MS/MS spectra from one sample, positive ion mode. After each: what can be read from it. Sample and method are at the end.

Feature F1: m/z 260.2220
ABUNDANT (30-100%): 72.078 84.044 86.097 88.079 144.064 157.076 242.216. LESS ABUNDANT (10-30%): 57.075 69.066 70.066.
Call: Low-mass fragments fit 86.097 C5H12N+, 70.066 C4H8N+. Formula: undetermined. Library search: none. Retention time: 1.7 min.

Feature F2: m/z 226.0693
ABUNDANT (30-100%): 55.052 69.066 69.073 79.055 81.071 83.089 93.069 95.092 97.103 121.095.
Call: Formula: undetermined. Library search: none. The spectrum may be mixed. Retention time: 1.7 min.

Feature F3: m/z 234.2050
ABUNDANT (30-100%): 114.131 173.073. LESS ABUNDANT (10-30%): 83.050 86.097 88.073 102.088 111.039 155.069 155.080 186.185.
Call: Low-mass fragments fit 86.097 C5H12N+. Formula: undetermined. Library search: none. The spectrum may be mixed. Retention time: 1.8 min.

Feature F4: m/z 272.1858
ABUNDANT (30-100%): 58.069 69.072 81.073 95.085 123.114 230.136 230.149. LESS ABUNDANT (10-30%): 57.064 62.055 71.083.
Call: Ion formula probably C14H26NO4+. Some main peaks are unassigned, so the spectrum may be mixed. The spectrum may be mixed. Retention time: 1.8 min.

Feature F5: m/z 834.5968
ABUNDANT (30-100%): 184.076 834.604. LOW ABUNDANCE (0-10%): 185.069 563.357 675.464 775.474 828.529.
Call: Likely formula C48H84NO8P ([M+H]+, ion C48H85NO8P+). Estimated probability 0.80. Retention time: 1.8 min.
Fragment ions: 184.076: C12H10NO+; 834.604: precursor

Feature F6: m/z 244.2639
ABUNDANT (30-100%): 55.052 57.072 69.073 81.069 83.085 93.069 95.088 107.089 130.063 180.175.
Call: Formula: undetermined. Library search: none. Retention time: 1.8 min.

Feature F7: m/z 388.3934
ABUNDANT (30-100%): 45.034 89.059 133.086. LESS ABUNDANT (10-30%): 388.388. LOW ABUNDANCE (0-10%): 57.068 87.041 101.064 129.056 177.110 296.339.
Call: Ion formula probably C27H50N+. The call may need more than this one scan. Some main peaks are unassigned, so the spectrum may be mixed. The spectrum may be mixed. Retention time: 1.8 min.

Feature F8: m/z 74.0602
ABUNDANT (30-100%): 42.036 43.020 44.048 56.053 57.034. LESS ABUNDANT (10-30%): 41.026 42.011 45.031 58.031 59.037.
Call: Likely formula C3H7NO ([M+H]+, ion C3H8NO+). Retention time: 1.8 min.

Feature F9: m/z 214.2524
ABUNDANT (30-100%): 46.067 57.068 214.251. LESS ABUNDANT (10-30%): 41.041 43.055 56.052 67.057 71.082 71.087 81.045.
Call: Ion formula C14H32N+; adduct and structure open. Retention time: 1.8 min.

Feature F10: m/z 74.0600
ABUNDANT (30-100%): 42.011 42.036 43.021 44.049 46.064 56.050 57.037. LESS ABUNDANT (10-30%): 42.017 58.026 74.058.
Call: Likely formula C3H7NO ([M+H]+, ion C3H8NO+). Retention time: 1.8 min.

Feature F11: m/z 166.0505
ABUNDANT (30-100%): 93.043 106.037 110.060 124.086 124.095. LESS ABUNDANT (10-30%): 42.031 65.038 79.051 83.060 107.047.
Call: Ion formula probably C8H8NO3+. This scan alone may not settle the call. Some main peaks are unassigned, so the spectrum may be mixed. The spectrum may be mixed. Retention time: 1.8 min.

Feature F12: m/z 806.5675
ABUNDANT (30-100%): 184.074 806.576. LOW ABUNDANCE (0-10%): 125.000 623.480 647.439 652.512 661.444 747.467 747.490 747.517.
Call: Probably PC 38:6, C46H80NO8P, as [M+H]+. Estimated probability 0.80. Retention time: 1.8 min.
Fragment ions: 125.000: C2H6O4P+; 747.490: C43H72O8P+ loss of C3H9N; 806.576: precursor

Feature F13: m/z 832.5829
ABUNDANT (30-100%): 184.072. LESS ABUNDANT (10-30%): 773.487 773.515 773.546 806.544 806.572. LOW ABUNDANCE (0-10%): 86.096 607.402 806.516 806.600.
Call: Likely formula C48H82NO8P ([M+H]+, ion C48H83NO8P+). Estimated probability 0.80. Retention time: 1.8 min.
Fragment ions: 86.096: C5H12N+; 184.072: C5H15NO4P+; 773.515: C45H74O8P+ loss of C3H9N; 773.546: C46H78O7P+ loss of C2H5NO; 806.572: C46H81NO8P+ loss of C2H2

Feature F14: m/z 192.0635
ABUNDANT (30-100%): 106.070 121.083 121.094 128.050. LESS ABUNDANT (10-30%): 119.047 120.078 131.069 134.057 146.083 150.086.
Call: Ion formula probably C8H11NNaO3+. Another ion of the same compound would help confirm this. Some main peaks are unassigned, so the spectrum may be mixed. The spectrum may be mixed. Retention time: 1.8 min.

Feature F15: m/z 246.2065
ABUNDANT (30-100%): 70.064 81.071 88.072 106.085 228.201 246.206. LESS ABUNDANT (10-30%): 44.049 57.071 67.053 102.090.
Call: Ion formula probably C13H28NO3+. Retention time: 1.8 min.

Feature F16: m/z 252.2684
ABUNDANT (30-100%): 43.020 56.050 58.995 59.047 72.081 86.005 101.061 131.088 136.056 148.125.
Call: Ion formula probably C17H34N+. Possibly formed in the source. Some main peaks are unassigned, so the spectrum may be mixed. The spectrum may be mixed. Retention time: 1.8 min.

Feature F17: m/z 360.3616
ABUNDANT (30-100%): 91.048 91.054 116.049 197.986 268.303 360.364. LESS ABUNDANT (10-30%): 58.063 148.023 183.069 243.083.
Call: Ion formula C25H46N+; adduct and structure open. This scan alone may not settle the call. The spectrum may be mixed. Retention time: 1.8 min.

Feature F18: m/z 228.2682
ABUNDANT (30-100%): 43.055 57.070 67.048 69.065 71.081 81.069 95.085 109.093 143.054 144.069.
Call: Ion formula probably C15H34N+. The spectrum may be mixed. Retention time: 1.9 min.

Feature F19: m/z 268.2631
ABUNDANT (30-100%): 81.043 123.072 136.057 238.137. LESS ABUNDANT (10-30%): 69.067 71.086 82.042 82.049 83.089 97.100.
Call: Ion formula probably C17H34NO+. Another ion of the same compound would help confirm this. Some main peaks are unassigned, so the spectrum may be mixed. The spectrum may be mixed. Retention time: 1.9 min.

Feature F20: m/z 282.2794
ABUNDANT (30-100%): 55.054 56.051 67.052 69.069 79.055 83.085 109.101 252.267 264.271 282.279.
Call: Ion formula C18H36NO+; adduct and structure open. Retention time: 1.9 min.

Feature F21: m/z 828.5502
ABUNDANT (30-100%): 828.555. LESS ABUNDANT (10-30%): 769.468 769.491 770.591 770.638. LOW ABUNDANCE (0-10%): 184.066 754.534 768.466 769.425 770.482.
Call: Ion formula probably C46H80NNaO8P+. Retention time: 1.9 min.

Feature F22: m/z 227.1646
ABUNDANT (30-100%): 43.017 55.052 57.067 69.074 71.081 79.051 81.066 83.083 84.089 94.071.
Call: Ion formula probably C13H23O3+. Some main peaks are unassigned, so the spectrum may be mixed. Retention time: 1.9 min.

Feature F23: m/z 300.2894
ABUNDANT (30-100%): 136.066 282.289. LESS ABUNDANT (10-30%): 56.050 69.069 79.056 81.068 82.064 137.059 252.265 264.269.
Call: Ion formula C18H38NO2+; adduct and structure open. Some main peaks are unassigned, so the spectrum may be mixed. Retention time: 1.9 min.

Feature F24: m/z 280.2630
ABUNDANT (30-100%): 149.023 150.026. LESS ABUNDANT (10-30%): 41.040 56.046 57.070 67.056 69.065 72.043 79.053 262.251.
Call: Precursor loses H2O to 262.251. Low-mass fragments fit 57.070 C4H9+, 41.040 C3H5+. Formula: undetermined. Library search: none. Retention time: 1.9 min.

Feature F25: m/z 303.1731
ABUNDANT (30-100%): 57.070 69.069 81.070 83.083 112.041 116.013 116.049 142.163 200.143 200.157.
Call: Low-mass fragments fit 69.069 C5H9+, 57.070 C4H9+. Formula: undetermined. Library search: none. Retention time: 1.9 min.

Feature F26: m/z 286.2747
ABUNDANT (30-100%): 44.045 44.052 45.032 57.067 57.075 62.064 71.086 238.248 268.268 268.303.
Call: Likely formula C17H35NO2 ([M+H]+, ion C17H36NO2+). The spectrum may be mixed. Retention time: 1.9 min.

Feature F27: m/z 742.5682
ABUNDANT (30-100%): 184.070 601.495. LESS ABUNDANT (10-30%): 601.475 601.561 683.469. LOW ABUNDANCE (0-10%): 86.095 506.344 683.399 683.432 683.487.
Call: Ion formula probably C42H81NO7P+. This scan alone may not settle the call. Retention time: 1.9 min.

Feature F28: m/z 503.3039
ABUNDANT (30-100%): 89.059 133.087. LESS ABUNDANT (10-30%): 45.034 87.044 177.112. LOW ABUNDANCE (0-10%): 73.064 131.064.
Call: Likely undecaethylene glycol, OCCOCCOCCOCCOCCOCCOCCOCCOCCOCCOCCO (C22H46O12, [M+H]+). Estimated probability 0.85. Retention time: 1.9 min.
Ranked candidates for C22H46O12 [M+H]+: undecaethylene glycol, OCCOCCOCCOCCOCCOCCOCCOCCOCCOCCOCCO, p=0.85; something else, p=0.15
Fragment ions: 45.034: C2H5O+; 73.064: C4H9O+; 87.044: C4H7O2+; 89.059: C4H9O2+ (piece *CCOCCO); 177.112: C8H17O4+ (piece *CCOCCOCCOCCO)

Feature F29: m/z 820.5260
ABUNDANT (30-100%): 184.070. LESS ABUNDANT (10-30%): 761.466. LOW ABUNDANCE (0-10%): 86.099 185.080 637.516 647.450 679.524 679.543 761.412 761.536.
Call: Ion formula probably C44H80KNO8P+. Another ion of the same compound would help confirm this. The spectrum may be mixed. Retention time: 1.9 min.

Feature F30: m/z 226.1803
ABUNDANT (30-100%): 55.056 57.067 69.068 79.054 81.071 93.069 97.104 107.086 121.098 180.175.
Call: Ion formula C13H24NO2+; adduct and structure open. Some main peaks are unassigned, so the spectrum may be mixed. Retention time: 1.9 min.

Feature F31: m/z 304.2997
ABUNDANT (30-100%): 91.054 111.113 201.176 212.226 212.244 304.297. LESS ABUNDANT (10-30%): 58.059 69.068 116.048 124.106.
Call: Ion formula C21H38N+; adduct and structure open. This scan alone may not settle the call. Some main peaks are unassigned, so the spectrum may be mixed. Retention time: 1.9 min.

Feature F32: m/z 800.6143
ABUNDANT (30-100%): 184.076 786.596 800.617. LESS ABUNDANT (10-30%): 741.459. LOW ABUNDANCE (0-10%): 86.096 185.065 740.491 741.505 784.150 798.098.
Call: Likely formula C45H86NO8P ([M+H]+, ion C45H87NO8P+). Likely class: Glycerophospholipids. Estimated probability 0.80. Retention time: 1.9 min.
Fragment ions: 184.076: C12H10NO+; 786.596: C44H85NO8P+ loss of CH2; 800.617: precursor

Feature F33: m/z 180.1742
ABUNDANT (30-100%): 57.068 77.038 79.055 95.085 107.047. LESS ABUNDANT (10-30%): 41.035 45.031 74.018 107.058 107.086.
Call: Ion formula probably C12H22N+. Retention time: 1.9 min.

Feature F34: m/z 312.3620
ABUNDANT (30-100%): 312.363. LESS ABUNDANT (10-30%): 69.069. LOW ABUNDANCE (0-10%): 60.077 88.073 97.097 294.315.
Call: Ion formula probably C21H46N+. This scan alone may not settle the call. Retention time: 1.9 min.

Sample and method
Organism: Homo sapiens
MS platform: ABI Sciex 6600 TripleTOF
Study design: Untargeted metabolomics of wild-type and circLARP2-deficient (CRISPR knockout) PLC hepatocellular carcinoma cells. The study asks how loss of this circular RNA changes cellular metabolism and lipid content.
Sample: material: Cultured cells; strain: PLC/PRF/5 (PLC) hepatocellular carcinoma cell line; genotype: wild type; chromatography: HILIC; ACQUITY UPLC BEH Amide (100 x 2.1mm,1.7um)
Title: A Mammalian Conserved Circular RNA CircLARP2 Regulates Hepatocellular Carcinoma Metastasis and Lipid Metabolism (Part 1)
